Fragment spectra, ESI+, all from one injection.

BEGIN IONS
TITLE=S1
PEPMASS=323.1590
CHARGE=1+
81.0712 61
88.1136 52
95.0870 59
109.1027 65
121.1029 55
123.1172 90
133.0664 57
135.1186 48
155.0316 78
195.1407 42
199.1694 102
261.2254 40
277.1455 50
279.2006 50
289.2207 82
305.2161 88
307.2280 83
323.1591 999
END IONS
Unknown. tR 5.1 min.

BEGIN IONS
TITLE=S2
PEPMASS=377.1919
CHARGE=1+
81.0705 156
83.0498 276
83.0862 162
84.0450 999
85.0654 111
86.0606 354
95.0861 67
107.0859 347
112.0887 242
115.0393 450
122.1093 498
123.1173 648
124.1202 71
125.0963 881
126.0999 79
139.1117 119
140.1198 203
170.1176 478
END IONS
Fragments with one fitting formula: 115.0393 C5H7O3+, 107.0859 C8H11+, 95.0861 C7H11+, 86.0606 C4H8NO+, 85.0654 C5H9O+, 84.0450 C4H6NO+, 83.0862 C6H11+, 83.0498 C5H7O+, 81.0705 C6H9+. Often a marker: 84.0450 (glutamate or glutamine fragment); isomers are possible. Ranked ion formulas (unconfirmed): C16H29N2O8+ 0.49. tR 5.0 min.

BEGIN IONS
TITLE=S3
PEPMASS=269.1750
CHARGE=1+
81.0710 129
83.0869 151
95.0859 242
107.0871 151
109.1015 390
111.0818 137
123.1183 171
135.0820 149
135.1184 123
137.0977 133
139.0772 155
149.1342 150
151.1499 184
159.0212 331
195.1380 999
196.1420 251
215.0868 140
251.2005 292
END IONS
Composition C15H25O4+; not identified further. This scan alone may not settle the call. tR 5.0 min.

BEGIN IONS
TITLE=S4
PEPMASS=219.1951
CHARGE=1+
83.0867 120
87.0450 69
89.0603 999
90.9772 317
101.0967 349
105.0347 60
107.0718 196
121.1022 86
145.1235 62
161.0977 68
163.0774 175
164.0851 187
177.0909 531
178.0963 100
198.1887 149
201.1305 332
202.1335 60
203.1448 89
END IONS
C12H27O3+; most likely C12H26O3 as [M+H]+. No structure assigned. tR 5.0 min.

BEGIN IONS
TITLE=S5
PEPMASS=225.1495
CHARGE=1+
81.0705 245 C6H9+
83.0870 124
85.0662 87
90.9772 341
93.0703 97 C7H9+
95.0859 302 C7H11+
97.1018 108 C7H13+
107.0871 111
109.1015 248 C8H13+
121.1028 115
123.1171 104
124.0888 125
125.0727 186
135.1169 137 C10H15+
149.1326 102 C11H17+
207.1379 912 C13H19O2+
208.1414 175
225.1484 999 C13H21O3+ (precursor)
END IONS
Ion formula probably C13H21O3+. Confidence 0.81. tR 5.1 min.

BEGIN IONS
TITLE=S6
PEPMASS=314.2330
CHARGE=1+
81.0713 113
83.0868 33
95.0870 92
102.0558 25
102.0929 196
105.0351 171
107.0862 28
109.1029 89
121.1026 32
123.0815 29
123.1172 176
133.0659 35
149.0598 999 C9H9O2+
150.0651 94
184.1347 37
195.1407 76
269.1559 30
279.2352 40
END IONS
Composition C17H32NO4+; not identified further. This scan alone may not settle the call. Confidence 0.91. tR 5.0 min.

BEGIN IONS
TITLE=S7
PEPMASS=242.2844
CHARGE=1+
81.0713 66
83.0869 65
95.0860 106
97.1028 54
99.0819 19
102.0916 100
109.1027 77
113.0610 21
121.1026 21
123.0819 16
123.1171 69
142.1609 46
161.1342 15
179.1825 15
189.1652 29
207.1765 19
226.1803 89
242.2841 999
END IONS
Ion formula probably C16H36N+. tR 5.0 min.

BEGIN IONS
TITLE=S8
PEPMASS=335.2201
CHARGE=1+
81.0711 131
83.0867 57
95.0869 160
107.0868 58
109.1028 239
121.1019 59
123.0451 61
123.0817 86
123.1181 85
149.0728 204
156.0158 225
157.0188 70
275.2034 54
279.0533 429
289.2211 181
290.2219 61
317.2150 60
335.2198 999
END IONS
Fragments with one fitting formula: 123.0451 C7H7O2+, 121.1019 C9H13+. tR 5.1 min.

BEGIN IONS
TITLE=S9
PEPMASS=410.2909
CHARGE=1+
81.0713 226
82.0665 127
93.0349 60
96.0819 50 C6H10N+
100.0761 845 C5H10NO+
109.1022 44 C8H13+
111.0444 100 C6H7O2+
121.1029 68
123.1186 122
133.0666 282
138.1295 235
142.1227 204 C8H16NO+
156.1383 999 C9H18NO+
157.1440 125
195.1412 121
270.1744 119
310.2004 176
410.2894 731 C23H40NO5+ (precursor)
END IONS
A weak lead: FA 18:2 amide of glutamic acid, C23H39NO5, [M+H]+. This scan alone may not settle the call. Confidence 0.51. tR 5.0 min.

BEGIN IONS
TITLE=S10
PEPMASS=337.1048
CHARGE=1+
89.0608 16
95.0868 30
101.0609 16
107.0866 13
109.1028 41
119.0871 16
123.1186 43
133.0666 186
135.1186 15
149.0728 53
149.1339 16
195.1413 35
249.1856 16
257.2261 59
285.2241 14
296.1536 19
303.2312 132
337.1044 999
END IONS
Ion formula probably C18H18NaO5+. This scan alone may not settle the call. tR 5.1 min.

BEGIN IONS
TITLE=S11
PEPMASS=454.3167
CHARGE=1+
81.0704 45 C6H9+
82.0657 26
100.0761 247 C5H10NO+
109.1014 29
123.1169 30
138.1278 75 C9H16N+
142.1227 999 C8H16NO+
143.1262 90
156.1382 440 C9H18NO+
157.1418 61
174.1491 51 C9H20NO2+
195.1379 280 C12H19O2+
196.1414 44
281.1746 116 C16H25O4+
314.1957 98 C16H28NO5+
354.2272 460 C19H32NO5+
355.2301 118
454.3159 879 C25H44NO6+ (precursor)
END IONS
C25H44NO6+; most likely C25H43NO6 as [M+H]+. No structure assigned. Confidence 0.77. tR 5.1 min.

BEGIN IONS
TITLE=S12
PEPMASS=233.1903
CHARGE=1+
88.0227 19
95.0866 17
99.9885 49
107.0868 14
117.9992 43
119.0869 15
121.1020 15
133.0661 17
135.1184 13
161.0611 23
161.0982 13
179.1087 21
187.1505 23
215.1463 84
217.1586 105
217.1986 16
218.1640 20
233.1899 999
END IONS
Ion formula probably C16H25O+. This scan alone may not settle the call. tR 5.1 min.

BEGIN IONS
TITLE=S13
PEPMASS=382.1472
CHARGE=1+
81.0706 21
109.0264 10
115.0393 12
121.0627 58 C6H10NaO+
123.0417 43 C5H8NaO2+
123.1171 44
133.0648 14
135.0783 22
137.0577 39
164.0803 13
168.0391 18
213.0369 999 C7H10NaO6+
214.0403 95
215.0421 12
335.1461 279
336.1498 62
337.1233 15
382.1471 284 C16H25NNaO8+ (precursor)
END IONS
Ion formula probably C16H25NNaO8+. Confidence 0.64. tR 5.0 min.

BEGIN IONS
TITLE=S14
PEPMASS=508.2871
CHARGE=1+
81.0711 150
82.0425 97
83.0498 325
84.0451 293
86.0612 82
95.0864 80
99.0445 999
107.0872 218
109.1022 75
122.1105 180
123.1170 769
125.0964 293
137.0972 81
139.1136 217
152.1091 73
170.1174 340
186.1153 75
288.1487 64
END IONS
Fragments with one fitting formula: 137.0972 C9H13O+, 125.0964 C8H13O+, 109.1022 C8H13+, 99.0445 C5H7O2+, 95.0864 C7H11+, 84.0451 C4H6NO+, 83.0498 C5H7O+. Often a marker: 84.0451 (glutamate or glutamine fragment); isomers are possible. tR 5.0 min.

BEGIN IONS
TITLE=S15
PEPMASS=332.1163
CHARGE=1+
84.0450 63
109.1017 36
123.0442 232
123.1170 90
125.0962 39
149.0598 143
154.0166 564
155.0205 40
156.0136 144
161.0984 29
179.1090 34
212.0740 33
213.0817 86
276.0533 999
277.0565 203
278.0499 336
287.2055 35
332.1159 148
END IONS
Fragments with one fitting formula: 84.0450 C4H6NO+. tR 5.1 min.

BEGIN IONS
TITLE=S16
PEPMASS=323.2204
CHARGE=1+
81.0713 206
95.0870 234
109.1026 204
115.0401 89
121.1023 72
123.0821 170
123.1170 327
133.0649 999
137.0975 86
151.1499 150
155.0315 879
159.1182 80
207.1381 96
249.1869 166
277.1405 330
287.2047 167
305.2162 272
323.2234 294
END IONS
Composition C19H31O4+; not identified further. This scan alone may not settle the call. tR 5.0 min.

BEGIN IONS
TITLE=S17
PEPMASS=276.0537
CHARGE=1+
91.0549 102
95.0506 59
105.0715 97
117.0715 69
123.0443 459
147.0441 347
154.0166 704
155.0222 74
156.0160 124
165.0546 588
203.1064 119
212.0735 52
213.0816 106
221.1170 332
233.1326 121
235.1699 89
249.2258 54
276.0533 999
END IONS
Fragments with one fitting formula: 123.0443 C7H7O2+, 91.0549 C7H7+. Ranked ion formulas (unconfirmed): C10H14NO6S+ 0.28. tR 5.1 min.

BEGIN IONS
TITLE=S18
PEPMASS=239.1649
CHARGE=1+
81.0713 110
83.0869 82
89.0603 224
95.0860 141 C7H11+
107.0872 56
109.1016 297 C8H13+
113.0612 59
121.1029 94
123.1186 79
133.0875 88
135.1189 58
137.0961 449 C9H13O+
163.0776 68
165.0907 99 C10H13O2+
193.1614 82
195.1252 95
221.0992 68
239.1641 999 C14H23O3+ (precursor)
END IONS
Ion formula probably C14H23O3+. Confidence 0.84. tR 5.0 min.

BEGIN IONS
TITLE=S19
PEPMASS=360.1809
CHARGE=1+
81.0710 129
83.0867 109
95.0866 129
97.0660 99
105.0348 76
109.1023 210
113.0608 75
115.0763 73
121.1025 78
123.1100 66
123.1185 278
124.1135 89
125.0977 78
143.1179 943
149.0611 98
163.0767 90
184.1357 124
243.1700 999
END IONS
Ion formula probably C20H26NO5+. Some main peaks are unassigned, so the spectrum may be mixed. tR 5.1 min.

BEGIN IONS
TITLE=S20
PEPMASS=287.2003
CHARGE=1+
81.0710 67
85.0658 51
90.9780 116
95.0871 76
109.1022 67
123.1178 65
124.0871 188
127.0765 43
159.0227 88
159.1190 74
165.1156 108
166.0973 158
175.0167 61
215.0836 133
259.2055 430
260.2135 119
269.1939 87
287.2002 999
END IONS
Composition C19H27O2+; not identified further. This scan alone may not settle the call. tR 5.1 min.

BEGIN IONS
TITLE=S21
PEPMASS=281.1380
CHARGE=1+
81.0706 184 C6H9+
83.0861 199 C6H11+
95.0860 253 C7H11+
97.1016 139 C7H13+
107.0860 160 C8H11+
109.1015 264 C8H13+
119.0872 101
121.1015 135 C9H13+
123.1171 112
133.0648 999 C9H9O+
133.1031 94
134.0698 114
135.0805 123 C9H11O+
135.1171 140 C10H15+
137.0976 90
147.1191 85
149.1347 82
265.2163 140
END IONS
C15H21O5+; most likely C15H20O5 as [M+H]+. No structure assigned. Confidence 0.86. tR 5.1 min.

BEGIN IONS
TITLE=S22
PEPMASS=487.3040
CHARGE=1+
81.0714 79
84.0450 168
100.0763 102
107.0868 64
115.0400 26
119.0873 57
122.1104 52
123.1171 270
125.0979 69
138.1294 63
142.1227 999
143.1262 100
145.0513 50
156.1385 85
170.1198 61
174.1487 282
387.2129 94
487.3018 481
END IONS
Fragments with one fitting formula: 100.0763 C5H10NO+, 84.0450 C4H6NO+. Often a marker: 84.0450 (glutamate or glutamine fragment); isomers are possible. tR 5.0 min.

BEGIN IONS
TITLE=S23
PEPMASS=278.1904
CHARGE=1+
81.0712 74
84.0814 85 C5H10N+
89.0248 72
91.0547 301 C7H7+
95.0862 100 C7H11+
105.0714 256
109.1014 97 C8H13+
117.0702 193 C9H9+
147.0461 64
149.0233 687
155.0875 60
156.0157 66
165.0571 85 C12H7N+•
191.0855 124 C15H11+
218.1130 55
233.1325 398 C18H17+
234.1362 86
278.1899 999 C20H24N+ (precursor)
END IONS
Composition C20H24N+; not identified further. Class: Dibenzocycloheptenes. Confidence 1.00. tR 5.1 min.

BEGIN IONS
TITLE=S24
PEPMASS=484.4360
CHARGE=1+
81.0713 87
85.0659 41 C5H9O+
95.0869 110
101.0721 44
102.0918 323 C5H12NO+
119.0866 38 C9H11+
123.0818 31 C8H11O+
123.1186 171
133.0661 46 C9H9O+
142.1238 30 C8H16NO+
154.0870 56 C8H12NO2+
309.2837 113
326.3065 134 C20H40NO2+
366.3022 34
366.3437 140
384.3467 486 C23H46NO3+
385.3503 153
484.4352 999 C29H58NO4+ (precursor)
END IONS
Composition C29H58NO4+; not identified further. This scan alone may not settle the call. Confidence 0.94. tR 5.1 min.

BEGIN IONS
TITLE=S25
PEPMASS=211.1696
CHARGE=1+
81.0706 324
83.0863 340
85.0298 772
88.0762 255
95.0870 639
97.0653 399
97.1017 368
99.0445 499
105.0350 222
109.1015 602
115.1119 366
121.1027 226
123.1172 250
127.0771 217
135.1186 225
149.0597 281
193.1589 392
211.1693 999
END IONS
C13H23O2+; most likely C13H22O2 as [M+H]+. No structure assigned. tR 5.1 min.

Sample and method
Listed for the study as a whole: Homo sapiens, environmental samples
Mass spectrometer: Orbitrap (Q-Exactive)
Study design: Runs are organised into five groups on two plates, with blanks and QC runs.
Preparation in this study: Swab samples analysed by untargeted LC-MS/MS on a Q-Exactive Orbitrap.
Sample: material: swab
